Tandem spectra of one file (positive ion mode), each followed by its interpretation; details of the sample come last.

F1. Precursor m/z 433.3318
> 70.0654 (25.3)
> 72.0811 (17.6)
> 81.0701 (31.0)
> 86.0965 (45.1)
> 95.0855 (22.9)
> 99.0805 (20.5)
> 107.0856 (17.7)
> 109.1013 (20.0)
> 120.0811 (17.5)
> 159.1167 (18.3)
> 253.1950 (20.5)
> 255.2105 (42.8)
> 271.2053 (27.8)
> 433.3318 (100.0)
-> Small ions: 159.1167 C12H15+, 120.0811 C8H10N+, 109.1013 C8H13+, 107.0856 C8H11+, 95.0855 C7H11+, 86.0965 C5H12N+, 81.0701 C6H9+, 72.0811 C4H10N+, 70.0654 C4H8N+. Often a marker: 120.0811 (phenylalanine immonium), 86.0965 (leucine or isoleucine immonium), 70.0654 (proline immonium); isomers are possible. Retention 3.0 min.

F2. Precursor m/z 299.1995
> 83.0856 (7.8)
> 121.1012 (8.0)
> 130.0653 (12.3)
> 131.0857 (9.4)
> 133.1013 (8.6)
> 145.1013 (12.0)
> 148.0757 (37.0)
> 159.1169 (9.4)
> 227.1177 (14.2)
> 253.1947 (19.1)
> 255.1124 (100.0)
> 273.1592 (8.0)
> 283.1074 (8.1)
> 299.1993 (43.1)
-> Ion formula probably C20H27O2+. Much of the strong signal is not assigned to this ion. Retention 3.0 min.

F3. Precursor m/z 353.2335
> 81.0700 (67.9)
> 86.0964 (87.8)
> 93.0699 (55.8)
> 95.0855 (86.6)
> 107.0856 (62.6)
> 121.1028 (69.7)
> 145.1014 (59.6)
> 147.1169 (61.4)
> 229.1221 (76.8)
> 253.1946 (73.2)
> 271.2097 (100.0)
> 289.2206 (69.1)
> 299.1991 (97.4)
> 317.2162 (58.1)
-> Small ions: 147.1169 C11H15+, 145.1014 C11H13+, 107.0856 C8H11+, 95.0855 C7H11+, 93.0699 C7H9+, 86.0964 C5H12N+, 81.0700 C6H9+. Often a marker: 86.0964 (leucine or isoleucine immonium); isomers are possible. Retention 3.0 min.

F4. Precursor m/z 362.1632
> 81.0701 (27.0) <C6H9+>
> 86.0965 (31.2) <C5H12N+>
> 93.0699 (21.1) <C7H9+>
> 95.0855 (36.1) <C7H11+>
> 107.0856 (30.3) <C8H11+>
> 121.1013 (27.1) <C9H13+>
> 126.0221 (41.1) <C2H8NO3S+>
> 135.0806 (26.9) <C9H11O+>
> 148.0777 (29.1)
> 166.0862 (42.8) <C9H12NO2+>
> 167.0704 (24.1) <C9H11O3+>
> 191.1432 (52.4) <C13H19O+>
> 219.1379 (100.0) <C14H19O2+>
> 291.1959 (22.4)
-> Ion formula probably C16H28NO6S+. Another ion of the same compound would help confirm this. Retention 3.0 min.

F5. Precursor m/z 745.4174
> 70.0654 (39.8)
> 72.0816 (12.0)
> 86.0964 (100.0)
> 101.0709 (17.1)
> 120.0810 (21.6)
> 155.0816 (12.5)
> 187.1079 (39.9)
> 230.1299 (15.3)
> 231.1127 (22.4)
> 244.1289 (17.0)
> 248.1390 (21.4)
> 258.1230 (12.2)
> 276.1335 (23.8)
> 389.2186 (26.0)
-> Small ions: 120.0810 C8H10N+, 101.0709 C4H9N2O+, 86.0964 C5H12N+, 72.0816 C4H10N+, 70.0654 C4H8N+. Often a marker: 120.0810 (phenylalanine immonium), 86.0964 (leucine or isoleucine immonium), 70.0654 (proline immonium); isomers are possible. Retention 3.0 min.

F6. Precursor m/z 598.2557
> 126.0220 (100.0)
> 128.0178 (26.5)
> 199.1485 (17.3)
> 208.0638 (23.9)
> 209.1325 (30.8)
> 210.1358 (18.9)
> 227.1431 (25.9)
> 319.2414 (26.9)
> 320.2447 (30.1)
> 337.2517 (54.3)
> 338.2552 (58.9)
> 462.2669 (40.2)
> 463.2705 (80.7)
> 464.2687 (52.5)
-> Ion formula probably C26H46NO10S2+. The selected precursor is its M+2 isotope peak. Retention 3.0 min.

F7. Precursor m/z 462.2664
> 86.0964 (13.9) <C5H12N+>
> 107.0855 (11.6) <C8H11+>
> 126.0220 (100.0) <C2H8NO3S+>
> 159.1166 (18.1) <C12H15+>
> 199.1483 (20.8) <C15H19+>
> 208.0638 (26.8) <C7H14NO4S+>
> 209.1324 (31.9) <C16H17+>
> 213.1637 (18.3) <C16H21+>
> 227.1431 (24.6) <C16H19O+>
> 227.1785 (14.6) <C17H23+>
> 319.2412 (34.4) <C24H31+>
> 337.2518 (61.4) <C24H33O+>
> 338.2553 (18.3)
> 462.2670 (55.6) <precursor>
-> Ion formula probably C26H40NO4S+. Retention 3.0 min.

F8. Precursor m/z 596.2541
> 126.0220 (100.0) <C2H8NO3S+>
> 159.1167 (15.0) <C12H15+>
> 199.1483 (17.8) <C15H19+>
> 208.0638 (29.9) <C7H14NO4S+>
> 209.1324 (33.8) <C16H17+>
> 213.1637 (16.4) <C16H21+>
> 227.1430 (30.8) <C16H19O+>
> 227.1782 (12.7) <C17H23+>
> 319.2412 (37.4) <C24H31+>
> 337.2517 (71.5) <C24H33O+>
> 338.2551 (20.9)
> 462.2670 (97.3) <C22H40NO9+>
> 463.2704 (32.1)
> 480.2761 (11.8)
-> Tentatively 3-Sulfocholyltaurine, CC(CCC(=O)NCCS(=O)(=O)O)C1CCC2C3C(O)CC4CC(OS(=O)(=O)O)CCC4(C)C3CC(O)C12C or a related isomer (C26H45NO10S2, [M+H]+). Likely class: Steroids and steroid derivatives. Retention 3.0 min.
Structure candidates for C26H45NO10S2 [M+H]+, most likely first: 3-Sulfocholyltaurine, CC(CCC(=O)NCCS(=O)(=O)O)C1CCC2C3C(O)CC4CC(OS(=O)(=O)O)CCC4(C)C3CC(O)C12C, p=40%; CC(CCC(=O)NCCS(=O)(=O)O)C1CCC2C3C(OS(=O)(=O)O)CC4CC(O)CCC4(C)C3CC(O)C12C, p=13%; CC(CCC(=O)NCCS(=O)(=O)O)C1CCC2C3C(OS(=O)(=O)O)C(O)C4CC(O)CCC4(C)C3CCC12C, p=6%; none of these, p=41%

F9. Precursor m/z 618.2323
> 70.0654 (12.8) <C4H8N+>
> 72.0810 (6.5) <C4H10N+>
> 86.0965 (19.7) <C5H12N+>
> 137.0599 (9.1) <C8H9O2+>
> 148.0040 (100.0)
> 301.1225 (5.8)
> 395.2555 (26.8)
> 396.2594 (8.8)
> 484.2495 (16.1)
> 502.2596 (18.3)
> 503.2620 (6.1)
> 520.2707 (22.9) <C26H43NNaO6S+ loss of H2O4S>
> 521.2728 (7.0)
> 538.2796 (8.3) <C26H45NNaO7S+ loss of SO3>
-> Tentatively 3-Sulfocholyltaurine, CC(CCC(=O)NCCS(=O)(=O)O)C1CCC2C3C(O)CC4CC(OS(=O)(=O)O)CCC4(C)C3CC(O)C12C or a related isomer (C26H45NO10S2, [M+Na]+). Likely class: Steroids and steroid derivatives. Retention 3.0 min.
Structure candidates for C26H45NO10S2 [M+Na]+, most likely first: 3-Sulfocholyltaurine, CC(CCC(=O)NCCS(=O)(=O)O)C1CCC2C3C(O)CC4CC(OS(=O)(=O)O)CCC4(C)C3CC(O)C12C, p=13%; CC(CCC(=O)NCCS(=O)(=O)O)C1CCC2C3C(OS(=O)(=O)O)CC4CC(O)CCC4(C)C3CC(O)C12C, p=9%; CC(CCC(=O)NCCS(=O)(=O)O)C1CCC2C3C(OS(=O)(=O)O)C(O)C4CC(O)CCC4(C)C3CCC12C, p=7%; none of these, p=71%

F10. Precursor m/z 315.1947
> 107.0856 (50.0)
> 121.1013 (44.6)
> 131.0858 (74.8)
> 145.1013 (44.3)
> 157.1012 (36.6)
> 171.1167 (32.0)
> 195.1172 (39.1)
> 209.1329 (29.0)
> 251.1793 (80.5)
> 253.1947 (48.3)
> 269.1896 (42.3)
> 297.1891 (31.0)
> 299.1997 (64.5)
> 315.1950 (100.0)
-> Neutral losses: CH2O2 to 269.1896, CH2O2 + H2O to 251.1793. Small ions: 171.1167 C13H15+, 157.1012 C12H13+, 145.1013 C11H13+, 131.0858 C10H11+, 121.1013 C9H13+, 107.0856 C8H11+. Retention 3.1 min.

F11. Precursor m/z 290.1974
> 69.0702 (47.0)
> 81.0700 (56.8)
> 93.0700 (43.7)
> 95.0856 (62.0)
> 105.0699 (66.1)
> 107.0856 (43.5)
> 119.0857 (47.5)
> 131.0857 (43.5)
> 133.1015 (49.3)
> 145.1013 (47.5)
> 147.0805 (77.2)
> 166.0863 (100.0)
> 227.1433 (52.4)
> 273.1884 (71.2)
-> Small ions: 95.0856 C7H11+, 81.0700 C6H9+, 69.0702 C5H9+. Retention 3.1 min.

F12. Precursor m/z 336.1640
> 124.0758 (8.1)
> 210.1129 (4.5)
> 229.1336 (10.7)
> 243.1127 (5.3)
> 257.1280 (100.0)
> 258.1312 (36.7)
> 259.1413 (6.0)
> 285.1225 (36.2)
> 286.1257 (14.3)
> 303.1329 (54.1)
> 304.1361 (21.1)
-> Likely formula C17H22N2O5 ([M+H]+, ion C17H23N2O5+). The selected precursor is its M+1 isotope peak. Retention 3.1 min.

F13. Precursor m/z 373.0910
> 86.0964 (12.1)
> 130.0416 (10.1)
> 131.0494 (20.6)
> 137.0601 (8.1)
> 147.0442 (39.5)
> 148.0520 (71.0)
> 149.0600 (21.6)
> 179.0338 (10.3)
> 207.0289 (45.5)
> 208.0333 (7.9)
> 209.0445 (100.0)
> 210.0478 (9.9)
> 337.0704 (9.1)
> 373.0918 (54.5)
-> Tentative formulas, best first: C11H21N2O10S+ (97% of fragment height). Small ions: 86.0964 C5H12N+. Retention 3.1 min.

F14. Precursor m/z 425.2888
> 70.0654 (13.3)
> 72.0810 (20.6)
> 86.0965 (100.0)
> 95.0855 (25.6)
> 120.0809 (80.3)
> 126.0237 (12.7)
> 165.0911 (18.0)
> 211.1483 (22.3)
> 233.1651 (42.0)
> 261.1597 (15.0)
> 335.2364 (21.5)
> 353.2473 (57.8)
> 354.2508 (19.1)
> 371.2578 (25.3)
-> Neutral losses: 3 H2O to 371.2578. Small ions: 120.0809 C8H10N+, 95.0855 C7H11+, 86.0965 C5H12N+, 72.0810 C4H10N+, 70.0654 C4H8N+. Often a marker: 120.0809 (phenylalanine immonium), 86.0965 (leucine or isoleucine immonium); isomers are possible. Retention 3.1 min.

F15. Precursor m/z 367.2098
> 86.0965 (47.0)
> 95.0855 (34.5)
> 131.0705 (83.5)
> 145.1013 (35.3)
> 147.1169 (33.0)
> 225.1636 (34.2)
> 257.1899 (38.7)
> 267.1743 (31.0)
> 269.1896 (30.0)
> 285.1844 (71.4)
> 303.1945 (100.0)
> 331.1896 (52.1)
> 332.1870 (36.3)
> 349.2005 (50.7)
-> Neutral losses: H2O to 349.2005, 2 H2O to 331.1896, CH2O2 + H2O to 303.1945. Small ions: 147.1169 C11H15+, 145.1013 C11H13+, 95.0855 C7H11+, 86.0965 C5H12N+. Often a marker: 86.0965 (leucine or isoleucine immonium); isomers are possible. Retention 3.1 min.

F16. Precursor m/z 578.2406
> 70.0654 (26.5) <C4H8N+>
> 72.0810 (23.0) <C4H10N+>
> 86.0965 (71.7) <C5H12N+>
> 120.0809 (26.5) <C8H10N+>
> 126.0221 (89.1) <C2H8NO3S+>
> 208.0638 (18.5) <C7H14NO4S+>
> 209.1326 (26.1) <C16H17+>
> 213.1638 (23.2) <C16H21+>
> 227.1436 (25.4) <C16H19O+>
> 319.2415 (35.5) <C24H31+>
> 337.2520 (65.8) <C24H33O+>
> 338.2549 (18.1)
> 462.2674 (100.0)
> 463.2706 (33.5)
-> Tentatively 3-Sulfocholyltaurine, CC(CCC(=O)NCCS(=O)(=O)O)C1CCC2C3C(O)CC4CC(OS(=O)(=O)O)CCC4(C)C3CC(O)C12C or a related isomer (C26H45NO10S2, [M+H-H2O]+). Likely class: Steroids and steroid derivatives. Retention 3.1 min.
Structure candidates, most likely first: 3-Sulfocholyltaurine, CC(CCC(=O)NCCS(=O)(=O)O)C1CCC2C3C(O)CC4CC(OS(=O)(=O)O)CCC4(C)C3CC(O)C12C as [M+H-H2O]+, p=20%; CC(CCC(=O)NCCS(=O)(=O)O)C1CCC2C3C(OS(=O)(=O)O)CC4CC(O)CCC4(C)C3CC(O)C12C as [M+H-H2O]+, p=7%; CC(CCC(=O)NCCS(=O)(=O)O)C1CCC2C3C(O)C=C4CC(OS(=O)(=O)O)CCC4(C)C3CCC12C as [M+H]+, p=6%; none of these, p=67%

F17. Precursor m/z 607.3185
> 70.0654 (38.3) <C4H8N+>
> 72.0810 (28.2) <C4H10N+>
> 86.0965 (64.6) <C5H12N+>
> 120.0809 (30.4) <C8H10N+>
> 136.0758 (14.8) <C8H10NO+>
> 343.1646 (35.0) <C19H23N2O4+>
> 344.1717 (23.1) <C16H26NO7+>
> 358.1520 (18.6) <C19H22N2O5+•>
> 359.1601 (100.0) <C19H23N2O5+>
> 360.1634 (23.9)
> 465.2253 (20.1) <C28H33O6+>
> 466.2332 (50.6) <C26H32N3O5+>
> 482.2289 (22.6) <C26H32N3O6+>
> 591.3168 (16.8)
-> Likely formula C33H42N4O7 ([M+H]+, ion C33H43N4O7+). Likely class: Tetrapyrroles and derivatives. Retention 3.1 min.

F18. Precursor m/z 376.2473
> 70.0654 (40.4) <C4H8N+>
> 81.0700 (13.7) <C6H9+>
> 86.0965 (69.1) <C5H12N+>
> 95.0855 (13.0) <C7H11+>
> 107.0868 (11.5) <C8H11+>
> 120.0809 (23.2) <C8H10N+>
> 126.0220 (25.0)
> 132.1021 (18.6) <C6H14NO2+>
> 135.1171 (9.7) <C10H15+>
> 208.1333 (100.0) <C12H18NO2+>
> 209.1394 (15.7)
> 330.2422 (29.9) <C21H32NO2+ loss of CH2O2>
> 331.2447 (11.7)
> 376.2483 (98.7) <precursor>
-> Likely formula C22H33NO4 ([M+H]+, ion C22H34NO4+). Retention 3.1 min.
Structure candidates for C22H33NO4 [M+H]+, most likely first: CC1(C(=O)O)CCCC2(C)C1CCC1(C)C3=C(CCC12)CN(CCO)C3=O (in silico), p=12%; CC1(C(=O)O)CCCC2(C)C1CCC1(C)C3=C(CCC12)C(=O)N(CCO)C3 (in silico), p=3%; none of these, p=85%

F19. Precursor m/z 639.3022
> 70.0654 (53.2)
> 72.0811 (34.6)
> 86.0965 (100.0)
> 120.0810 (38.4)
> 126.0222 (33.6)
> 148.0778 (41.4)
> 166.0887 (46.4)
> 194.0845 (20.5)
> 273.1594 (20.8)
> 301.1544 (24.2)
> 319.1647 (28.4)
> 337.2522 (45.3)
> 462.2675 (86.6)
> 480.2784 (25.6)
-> Small ions: 120.0810 C8H10N+, 86.0965 C5H12N+, 72.0811 C4H10N+, 70.0654 C4H8N+. Often a marker: 120.0810 (phenylalanine immonium), 86.0965 (leucine or isoleucine immonium), 70.0654 (proline immonium); isomers are possible. Retention 3.1 min.

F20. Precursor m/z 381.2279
> 86.0964 (7.9)
> 91.0542 (6.6) <C7H7+>
> 105.0699 (15.2) <C8H9+>
> 119.0857 (8.3) <C9H11+>
> 147.1170 (43.9) <C11H15+>
> 175.1118 (100.0) <C12H15O+>
> 176.1153 (14.6)
> 193.1226 (86.3) <C12H17O2+>
> 194.1260 (12.0)
> 228.0476 (12.2)
> 345.2059 (42.8) <C21H29O4+ loss of 2 H2O>
> 346.2086 (14.4)
> 363.2166 (55.9) <C21H31O5+ loss of H2O>
> 364.2190 (17.0)
-> Likely formula C21H32O6 ([M+H]+, ion C21H33O6+). Retention 3.1 min.

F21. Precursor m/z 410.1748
> 70.0654 (9.2) <C4H8N+>
> 72.0810 (7.0) <C4H10N+>
> 86.0965 (14.6) <C5H12N+>
> 120.0809 (10.2) <C8H10N+>
> 126.0220 (5.3) <C2H8NO3S+>
> 177.0550 (4.2) <C10H9O3+>
> 243.1490 (100.0) <C15H19N2O+>
> 244.1520 (17.4)
> 285.1590 (53.3) <C17H21N2O2+>
> 286.1624 (10.4)
> 287.1112 (4.6) <C17H19O2S+>
> 410.1727 (14.4) <precursor>
-> Ion formula probably C19H28N3O5S+. Retention 3.2 min.

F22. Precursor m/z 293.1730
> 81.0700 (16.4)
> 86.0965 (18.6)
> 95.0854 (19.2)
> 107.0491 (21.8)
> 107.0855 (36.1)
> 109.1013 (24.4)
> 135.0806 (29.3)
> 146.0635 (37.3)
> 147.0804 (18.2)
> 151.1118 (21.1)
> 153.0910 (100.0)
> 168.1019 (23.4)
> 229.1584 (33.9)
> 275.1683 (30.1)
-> Neutral losses: CH2O2 + H2O to 229.1584. Small ions: 109.1013 C8H13+, 107.0855 C8H11+, 95.0854 C7H11+, 86.0965 C5H12N+, 81.0700 C6H9+. Often a marker: 86.0965 (leucine or isoleucine immonium); isomers are possible. Retention 3.2 min.

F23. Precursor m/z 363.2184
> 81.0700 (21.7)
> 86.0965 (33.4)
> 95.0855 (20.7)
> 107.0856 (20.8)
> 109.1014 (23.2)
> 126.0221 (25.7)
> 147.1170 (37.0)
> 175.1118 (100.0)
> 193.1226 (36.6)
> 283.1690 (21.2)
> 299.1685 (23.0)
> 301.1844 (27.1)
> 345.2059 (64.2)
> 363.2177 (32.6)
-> Tentative formulas, best first: C22H27N4O+ (88% of fragment height). Top candidate: [M+H]+ of C22H26N4O. Under C22H27N4O+: fragment formulas: 345.2059 C22H25N4+, 175.1118 C12H15O+, 147.1170 C11H15+, 109.1014 C8H13+, 107.0856 C8H11+, 95.0855 C7H11+, 86.0965 C5H12N+, 81.0700 C6H9+. Retention 3.2 min.

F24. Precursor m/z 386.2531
> 70.0654 (31.2)
> 72.0811 (29.9)
> 86.0965 (84.2)
> 107.0503 (25.9) <C7H7O+>
> 107.0856 (88.3) <C8H11+>
> 120.0808 (27.4)
> 147.0806 (38.9) <C10H11O+>
> 229.1584 (29.2)
> 251.1788 (24.2) <C19H23+>
> 269.1891 (38.3) <C19H25O+>
> 275.1638 (55.2) <C17H23O3+>
> 315.1948 (100.0) <C20H27O3+ loss of H9NO3>
> 333.2131 (28.8)
> 369.2425 (29.7)
-> Ion formula probably C20H36NO6+. Retention 3.2 min.

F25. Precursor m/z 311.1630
> 107.0867 (11.7) <C8H11+>
> 131.0857 (13.8) <C10H11+>
> 145.0649 (39.9) <C10H9O+>
> 145.1014 (15.9) <C11H13+>
> 147.0805 (18.2) <C10H11O+>
> 195.1171 (16.7) <C15H15+>
> 211.1120 (12.8) <C15H15O+>
> 223.1478 (14.0) <C17H19+ loss of C3H4O3>
> 237.1637 (12.8) <C18H21+ loss of C2H2O3>
> 250.1350 (17.2) <C18H18O+•>
> 265.1583 (17.5) <C19H21O+ loss of CH2O2>
> 267.1737 (37.6) <C19H23O+ loss of CO2>
> 268.1448 (11.8) <C18H20O2+•>
> 311.1633 (100.0) <precursor>
-> Ion formula probably C20H23O3+. A better scan would help confirm this. Retention 3.2 min.

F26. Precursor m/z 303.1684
> 124.0759 (22.0) <C7H10NO+>
> 126.0915 (5.8) <C7H12NO+>
> 137.0600 (5.9) <C8H9O2+>
> 180.1020 (100.0) <C10H14NO2+>
> 181.1055 (9.4)
> 257.1283 (12.8) <C15H17N2O2+ loss of C2H6O>
-> Likely formula C17H22N2O3 ([M+H]+, ion C17H23N2O3+). Retention 3.2 min.

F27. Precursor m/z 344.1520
> 86.0965 (21.7) <C5H12N+>
> 107.0856 (13.1) <C8H11+>
> 109.1026 (13.1)
> 126.0222 (14.9) <C2H8NO3S+>
> 135.0805 (31.6) <C9H11O+>
> 163.0753 (13.0) <C10H11O2+>
> 177.1275 (100.0) <C12H17O+>
> 178.1310 (16.1)
> 191.1431 (28.5) <C13H19O+>
> 193.1590 (13.6) <C13H21O+>
> 219.1415 (22.3) <C11H23O2S+>
> 221.1535 (21.7) <C14H21O2+>
> 281.1534 (19.9)
> 344.1518 (32.6) <precursor>
-> Likely formula C16H25NO5S ([M+H]+, ion C16H26NO5S+). Retention 3.2 min.

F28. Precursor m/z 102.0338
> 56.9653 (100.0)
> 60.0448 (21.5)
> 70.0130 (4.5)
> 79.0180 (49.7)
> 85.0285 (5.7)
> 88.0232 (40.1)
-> Unknown. Retention 3.2 min.

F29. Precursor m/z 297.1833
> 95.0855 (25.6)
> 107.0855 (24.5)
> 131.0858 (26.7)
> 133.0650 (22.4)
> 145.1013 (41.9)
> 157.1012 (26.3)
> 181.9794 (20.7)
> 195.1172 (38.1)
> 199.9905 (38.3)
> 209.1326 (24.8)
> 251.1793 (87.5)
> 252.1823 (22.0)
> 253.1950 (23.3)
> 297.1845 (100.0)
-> Neutral losses: CO2 to 253.1950, CH2O2 to 251.1793. Small ions: 157.1012 C12H13+, 145.1013 C11H13+, 131.0858 C10H11+, 107.0855 C8H11+, 95.0855 C7H11+. Retention 3.2 min.

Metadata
Organism or sample type: Mus musculus
Mass spectrometer: Q-Exactive
Preparation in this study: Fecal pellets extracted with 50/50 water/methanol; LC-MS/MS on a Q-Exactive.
Extract: 50/50 water/methanol
Latitude and longitude as deposited: 32.84 N, 117.26 W
Time: collection 4
Dose: 8 weeks
Setting: On counter
Treatment: room air control
Medium: high-fat diet
Cage: 3
Material: feces
Genotype: LDLR knockout
Study: Mouse Fecal Metabolites
Repository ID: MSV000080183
